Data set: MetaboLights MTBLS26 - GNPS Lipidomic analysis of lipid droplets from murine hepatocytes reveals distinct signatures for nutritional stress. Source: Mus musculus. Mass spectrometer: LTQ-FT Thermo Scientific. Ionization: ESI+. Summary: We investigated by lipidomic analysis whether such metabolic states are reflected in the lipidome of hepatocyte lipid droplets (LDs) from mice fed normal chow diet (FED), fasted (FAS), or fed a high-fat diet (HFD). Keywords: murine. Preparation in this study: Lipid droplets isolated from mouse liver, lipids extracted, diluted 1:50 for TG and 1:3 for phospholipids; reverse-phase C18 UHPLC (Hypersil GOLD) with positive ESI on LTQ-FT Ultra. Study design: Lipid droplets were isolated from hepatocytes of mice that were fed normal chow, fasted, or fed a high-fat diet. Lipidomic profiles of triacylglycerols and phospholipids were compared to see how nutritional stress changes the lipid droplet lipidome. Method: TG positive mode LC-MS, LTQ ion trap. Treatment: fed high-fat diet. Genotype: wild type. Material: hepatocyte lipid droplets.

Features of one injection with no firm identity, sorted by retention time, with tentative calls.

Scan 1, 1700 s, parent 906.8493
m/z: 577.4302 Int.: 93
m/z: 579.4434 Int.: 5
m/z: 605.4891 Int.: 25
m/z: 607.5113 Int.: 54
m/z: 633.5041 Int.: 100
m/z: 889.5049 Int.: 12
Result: Tentative composition C57H112NO6+. This scan alone may not settle the call. Some main peaks are unassigned, so the spectrum may be mixed.

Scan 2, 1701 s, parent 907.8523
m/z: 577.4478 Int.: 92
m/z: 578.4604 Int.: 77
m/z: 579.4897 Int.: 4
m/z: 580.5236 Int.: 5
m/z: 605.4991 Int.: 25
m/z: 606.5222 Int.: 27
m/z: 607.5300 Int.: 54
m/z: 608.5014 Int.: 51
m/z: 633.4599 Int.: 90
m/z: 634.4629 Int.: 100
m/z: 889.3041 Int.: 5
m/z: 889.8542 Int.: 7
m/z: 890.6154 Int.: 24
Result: Tentative composition C57H112NO6+. The selected precursor is its M+1 isotope peak.

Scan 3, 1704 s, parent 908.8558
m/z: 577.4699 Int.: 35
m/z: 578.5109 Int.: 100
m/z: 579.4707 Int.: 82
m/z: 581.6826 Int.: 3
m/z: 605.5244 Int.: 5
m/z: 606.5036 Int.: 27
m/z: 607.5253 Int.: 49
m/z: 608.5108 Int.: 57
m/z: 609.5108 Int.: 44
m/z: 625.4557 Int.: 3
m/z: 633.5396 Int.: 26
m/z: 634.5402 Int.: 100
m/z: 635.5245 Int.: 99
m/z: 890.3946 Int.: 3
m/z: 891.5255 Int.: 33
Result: Tentative composition C57H112NO6+. The selected precursor is its M+2 isotope peak.

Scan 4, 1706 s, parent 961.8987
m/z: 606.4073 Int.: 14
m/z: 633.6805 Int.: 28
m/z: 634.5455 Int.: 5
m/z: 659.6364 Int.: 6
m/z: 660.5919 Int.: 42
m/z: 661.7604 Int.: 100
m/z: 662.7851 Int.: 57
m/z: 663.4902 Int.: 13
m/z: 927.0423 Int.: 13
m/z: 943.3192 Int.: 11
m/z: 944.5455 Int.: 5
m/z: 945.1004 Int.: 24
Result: Tentative composition C61H118NO6+. The selected precursor is its M+1 isotope peak. Estimated probability 0.68.

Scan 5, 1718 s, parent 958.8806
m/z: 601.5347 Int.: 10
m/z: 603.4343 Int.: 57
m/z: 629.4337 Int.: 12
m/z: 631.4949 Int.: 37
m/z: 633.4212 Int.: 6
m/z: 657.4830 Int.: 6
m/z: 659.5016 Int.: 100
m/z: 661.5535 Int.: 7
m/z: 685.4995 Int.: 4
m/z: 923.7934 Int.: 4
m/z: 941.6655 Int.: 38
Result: Tentative composition C61H116NO6+. Some main peaks are unassigned, so the spectrum may be mixed.

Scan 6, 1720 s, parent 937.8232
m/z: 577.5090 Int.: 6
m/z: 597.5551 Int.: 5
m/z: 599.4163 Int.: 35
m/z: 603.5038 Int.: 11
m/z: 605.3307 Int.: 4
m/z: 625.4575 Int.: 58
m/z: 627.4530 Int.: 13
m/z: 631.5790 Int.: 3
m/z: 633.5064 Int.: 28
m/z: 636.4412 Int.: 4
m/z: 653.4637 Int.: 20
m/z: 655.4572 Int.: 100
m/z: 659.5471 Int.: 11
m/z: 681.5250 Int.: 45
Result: Tentative composition C61H109O6+. This scan alone may not settle the call. Some main peaks are unassigned, so the spectrum may be mixed.

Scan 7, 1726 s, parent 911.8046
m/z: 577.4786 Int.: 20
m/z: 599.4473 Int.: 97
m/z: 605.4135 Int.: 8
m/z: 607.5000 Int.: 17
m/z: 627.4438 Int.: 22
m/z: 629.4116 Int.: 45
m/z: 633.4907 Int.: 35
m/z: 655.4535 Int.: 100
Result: Tentative composition C59H107O6+. Another ion of the same compound would help confirm this. Some main peaks are unassigned, so the spectrum may be mixed.

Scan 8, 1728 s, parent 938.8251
m/z: 577.4213 Int.: 5
m/z: 578.5621 Int.: 6 <C41H72N+>
m/z: 597.5012 Int.: 5
m/z: 598.3788 Int.: 3
m/z: 599.4221 Int.: 28
m/z: 600.4284 Int.: 27 <C36H58NO6+>
m/z: 603.4850 Int.: 12
m/z: 604.4496 Int.: 13
m/z: 625.4663 Int.: 54
m/z: 626.4373 Int.: 54
m/z: 627.4613 Int.: 17 <C39H63O6+>
m/z: 628.4487 Int.: 17
m/z: 632.5388 Int.: 6
m/z: 633.5414 Int.: 25 <C40H73O5+>
m/z: 634.5259 Int.: 24
m/z: 653.5566 Int.: 14
m/z: 654.4987 Int.: 20
m/z: 655.5273 Int.: 100 <C42H71O5+>
m/z: 656.5001 Int.: 98
m/z: 659.5930 Int.: 6 <C43H79O4+>
m/z: 660.6458 Int.: 11 <C47H82N+>
m/z: 681.5151 Int.: 33
m/z: 682.5023 Int.: 50
Result: Tentative composition C60H108NO6+. Estimated probability 0.57.

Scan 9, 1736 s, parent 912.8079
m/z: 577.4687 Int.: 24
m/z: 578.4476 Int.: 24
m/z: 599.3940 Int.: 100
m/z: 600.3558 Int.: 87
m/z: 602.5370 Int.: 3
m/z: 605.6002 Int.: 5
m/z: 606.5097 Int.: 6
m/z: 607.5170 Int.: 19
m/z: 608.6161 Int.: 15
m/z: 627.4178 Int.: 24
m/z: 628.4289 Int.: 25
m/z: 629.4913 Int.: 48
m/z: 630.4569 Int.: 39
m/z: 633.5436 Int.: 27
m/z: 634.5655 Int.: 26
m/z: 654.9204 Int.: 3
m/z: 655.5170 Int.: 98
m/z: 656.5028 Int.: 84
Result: Tentative composition C59H107O6+. The selected precursor is its M+1 isotope peak.

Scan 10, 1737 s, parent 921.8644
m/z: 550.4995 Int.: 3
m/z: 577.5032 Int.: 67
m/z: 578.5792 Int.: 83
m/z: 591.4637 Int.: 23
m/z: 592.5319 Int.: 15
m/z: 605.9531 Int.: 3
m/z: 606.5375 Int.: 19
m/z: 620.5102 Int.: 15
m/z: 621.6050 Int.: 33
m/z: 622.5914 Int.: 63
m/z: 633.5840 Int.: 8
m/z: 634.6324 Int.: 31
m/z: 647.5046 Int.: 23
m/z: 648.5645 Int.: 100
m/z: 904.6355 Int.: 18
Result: Tentative composition C58H114NO6+. The selected precursor is its M+1 isotope peak. Estimated probability 0.70.

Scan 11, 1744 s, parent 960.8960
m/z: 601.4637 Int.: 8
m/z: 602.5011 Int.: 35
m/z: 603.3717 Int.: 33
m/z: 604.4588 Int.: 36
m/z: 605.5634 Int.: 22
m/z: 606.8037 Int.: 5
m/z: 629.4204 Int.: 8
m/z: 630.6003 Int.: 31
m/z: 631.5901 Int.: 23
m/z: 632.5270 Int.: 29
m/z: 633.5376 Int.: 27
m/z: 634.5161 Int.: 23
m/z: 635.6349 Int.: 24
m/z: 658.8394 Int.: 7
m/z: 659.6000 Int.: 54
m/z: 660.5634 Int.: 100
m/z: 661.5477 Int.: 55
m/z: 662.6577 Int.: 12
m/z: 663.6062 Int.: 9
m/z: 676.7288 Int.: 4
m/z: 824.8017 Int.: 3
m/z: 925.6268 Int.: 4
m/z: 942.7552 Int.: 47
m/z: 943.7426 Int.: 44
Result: Tentative composition C61H118NO6+.

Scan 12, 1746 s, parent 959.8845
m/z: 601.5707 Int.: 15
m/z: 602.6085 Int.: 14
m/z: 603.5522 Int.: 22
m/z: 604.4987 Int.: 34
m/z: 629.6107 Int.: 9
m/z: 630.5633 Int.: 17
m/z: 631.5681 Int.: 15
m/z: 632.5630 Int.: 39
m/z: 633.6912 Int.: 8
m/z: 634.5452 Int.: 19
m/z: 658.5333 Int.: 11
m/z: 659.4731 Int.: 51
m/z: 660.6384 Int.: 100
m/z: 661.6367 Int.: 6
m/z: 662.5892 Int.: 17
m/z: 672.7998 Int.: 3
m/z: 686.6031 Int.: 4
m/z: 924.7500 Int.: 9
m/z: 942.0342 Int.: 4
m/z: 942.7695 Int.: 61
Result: Tentative composition C61H116NO6+. The selected precursor is its M+1 isotope peak. Estimated probability 0.69.

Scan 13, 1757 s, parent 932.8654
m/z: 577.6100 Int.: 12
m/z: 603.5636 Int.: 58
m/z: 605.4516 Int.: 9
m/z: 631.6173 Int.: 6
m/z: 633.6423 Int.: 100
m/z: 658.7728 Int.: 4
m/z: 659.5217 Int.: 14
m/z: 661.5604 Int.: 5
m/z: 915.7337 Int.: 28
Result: Tentative composition C59H114NO6+. Estimated probability 0.69.

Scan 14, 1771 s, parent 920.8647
m/z: 552.4204 Int.: 4
m/z: 577.4579 Int.: 100
m/z: 591.5663 Int.: 51 <C39H75O3+>
m/z: 605.4144 Int.: 4
m/z: 619.5209 Int.: 14
m/z: 621.6088 Int.: 78
m/z: 633.6403 Int.: 38
m/z: 637.5844 Int.: 5
m/z: 647.6017 Int.: 92 <C42H79O4+>
m/z: 903.2548 Int.: 8
m/z: 903.8297 Int.: 10 <C58H111O6+ (NH3 lost)>
Result: The ion is C58H114NO6+. Estimated probability 0.91.

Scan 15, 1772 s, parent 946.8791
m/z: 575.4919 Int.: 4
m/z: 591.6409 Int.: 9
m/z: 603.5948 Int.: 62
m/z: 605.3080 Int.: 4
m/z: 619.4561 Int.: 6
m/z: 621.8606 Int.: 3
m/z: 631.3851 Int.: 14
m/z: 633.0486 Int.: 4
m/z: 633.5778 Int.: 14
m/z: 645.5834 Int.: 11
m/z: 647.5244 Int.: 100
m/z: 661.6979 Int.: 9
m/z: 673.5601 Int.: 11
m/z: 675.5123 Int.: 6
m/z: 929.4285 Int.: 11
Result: Tentative composition C60H116NO6+. Some main peaks are unassigned, so the spectrum may be mixed.

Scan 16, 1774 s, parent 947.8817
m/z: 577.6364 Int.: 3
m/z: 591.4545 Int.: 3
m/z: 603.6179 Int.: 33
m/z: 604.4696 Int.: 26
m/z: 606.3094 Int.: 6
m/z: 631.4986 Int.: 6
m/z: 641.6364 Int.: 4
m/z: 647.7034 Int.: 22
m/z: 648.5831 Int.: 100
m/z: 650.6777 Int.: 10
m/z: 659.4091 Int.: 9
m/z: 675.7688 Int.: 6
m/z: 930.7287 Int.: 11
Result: Tentative composition C60H116NO6+. The selected precursor is its M+1 isotope peak.

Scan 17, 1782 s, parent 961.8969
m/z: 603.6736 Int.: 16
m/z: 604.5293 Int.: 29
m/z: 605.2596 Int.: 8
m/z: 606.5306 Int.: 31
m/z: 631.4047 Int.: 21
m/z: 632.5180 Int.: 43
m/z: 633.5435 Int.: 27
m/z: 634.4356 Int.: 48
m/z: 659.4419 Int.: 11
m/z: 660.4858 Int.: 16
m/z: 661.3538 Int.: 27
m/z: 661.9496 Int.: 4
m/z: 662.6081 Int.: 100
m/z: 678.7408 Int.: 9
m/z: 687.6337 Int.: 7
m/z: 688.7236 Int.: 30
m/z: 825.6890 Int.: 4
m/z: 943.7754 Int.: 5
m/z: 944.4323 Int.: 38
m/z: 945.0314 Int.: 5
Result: Tentative composition C61H118NO6+. The selected precursor is its M+1 isotope peak.

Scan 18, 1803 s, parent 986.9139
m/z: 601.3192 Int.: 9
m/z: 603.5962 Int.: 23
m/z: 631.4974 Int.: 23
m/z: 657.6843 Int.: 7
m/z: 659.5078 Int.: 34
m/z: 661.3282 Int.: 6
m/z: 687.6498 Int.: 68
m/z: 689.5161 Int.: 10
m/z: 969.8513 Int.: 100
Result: Tentative composition C63H120NO6+. Some main peaks are unassigned, so the spectrum may be mixed.

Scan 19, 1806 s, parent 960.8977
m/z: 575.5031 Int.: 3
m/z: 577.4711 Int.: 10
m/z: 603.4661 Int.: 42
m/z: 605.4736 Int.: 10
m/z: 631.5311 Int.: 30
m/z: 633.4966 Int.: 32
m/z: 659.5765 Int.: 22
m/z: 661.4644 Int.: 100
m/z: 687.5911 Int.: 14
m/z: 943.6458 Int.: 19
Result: Tentative composition C61H118NO6+. Some main peaks are unassigned, so the spectrum may be mixed.
